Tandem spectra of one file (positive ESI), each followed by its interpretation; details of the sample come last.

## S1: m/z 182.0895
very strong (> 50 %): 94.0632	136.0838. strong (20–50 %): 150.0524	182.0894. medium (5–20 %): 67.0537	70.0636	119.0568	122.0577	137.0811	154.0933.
Neutral losses: CH2O2 to 136.0838. Observed at 26 s.

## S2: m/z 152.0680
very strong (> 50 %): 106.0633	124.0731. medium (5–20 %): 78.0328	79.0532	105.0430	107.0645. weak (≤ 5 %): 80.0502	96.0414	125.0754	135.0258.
Neutral losses: CO to 124.0731, CH2O2 to 106.0633. Small ions: 79.0532 C6H7+, 78.0328 C5H4N+. Observed at 26 s.

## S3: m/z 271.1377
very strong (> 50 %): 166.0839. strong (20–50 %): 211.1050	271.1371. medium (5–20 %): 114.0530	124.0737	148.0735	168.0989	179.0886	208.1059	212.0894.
Best ion formula, uncertain: C11H19N4O4+. Observed at 27 s.
Structure candidates for C11H18N4O4 [M+H]+, most likely first: NC(N)=NCCCC(C(=O)O)N1C(=O)CCCC1=O, p=0.12 | not listed, p=0.88
Peaks: 166.0839: C7H10N4O+• | 212.0894: C8H12N4O3+• | 271.1371: precursor

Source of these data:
Source given for the study: food metagenome
Mass spectrometer: maXis
Method: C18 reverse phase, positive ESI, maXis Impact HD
Material: food
Extract: ethanol-water
Data set: GFOP - Food - Plate1-26;28
Keywords: Food, Global FoodOmics, GFOP, Beverage
